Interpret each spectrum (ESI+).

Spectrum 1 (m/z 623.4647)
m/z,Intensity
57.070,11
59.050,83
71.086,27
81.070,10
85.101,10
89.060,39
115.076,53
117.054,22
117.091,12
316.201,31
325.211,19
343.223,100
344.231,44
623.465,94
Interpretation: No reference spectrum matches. No confident formula. By mass alone: 117.091 C6H13O2+, 117.054 C5H9O3+, 115.076 C6H11O2+, 89.060 C4H9O2+, 85.101 C6H13+, 81.070 C6H9+, 71.086 C5H11+, 59.050 C3H7O+, 57.070 C4H9+. Retention time: 559 s.

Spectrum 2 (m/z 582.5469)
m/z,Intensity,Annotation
57.070,8,C4H9+
59.050,21,C3H7O+
69.070,26,C5H9+
81.070,17,C6H9+
83.086,34,C6H11+
95.086,19,C7H11+
97.101,27,C7H13+
98.105,8,
109.101,9,C8H13+
111.117,10,C8H15+
133.101,8,C10H13+
246.229,8,
264.240,16,
264.268,100,C18H34N+
Interpretation: Tentative composition C36H72NO4+. This scan alone may not settle the call. (p = 0.83). Retention time: 560 s.

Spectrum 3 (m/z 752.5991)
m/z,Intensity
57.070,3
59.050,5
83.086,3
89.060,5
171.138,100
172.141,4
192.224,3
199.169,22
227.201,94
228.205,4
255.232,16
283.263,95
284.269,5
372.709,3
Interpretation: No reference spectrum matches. Tentative formulas, best first: C42H83NNaO8+, score 0.18; C51H78NO3+, score 0.10. By mass alone: 171.138 C10H19O2+, 89.060 C4H9O2+, 59.050 C3H7O+. Retention time: 565 s.

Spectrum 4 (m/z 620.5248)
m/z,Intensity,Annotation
67.055,57,C5H7+
81.070,89,C6H9+
83.086,44,C6H11+
93.070,34,C7H9+
95.085,89,C7H11+
107.086,36,C8H11+
109.101,45,C8H13+
119.086,35,C9H11+
121.101,34,
131.086,35,C10H11+
133.101,38,C10H13+
135.117,34,C10H15+
147.117,33,C11H15+
227.200,100,C14H27O2+
Interpretation: Tentative composition C38H70NO5+. (p = 0.53). Retention time: 569 s.

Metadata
Source: Homo sapiens
Acquired on: Q Exactive
Study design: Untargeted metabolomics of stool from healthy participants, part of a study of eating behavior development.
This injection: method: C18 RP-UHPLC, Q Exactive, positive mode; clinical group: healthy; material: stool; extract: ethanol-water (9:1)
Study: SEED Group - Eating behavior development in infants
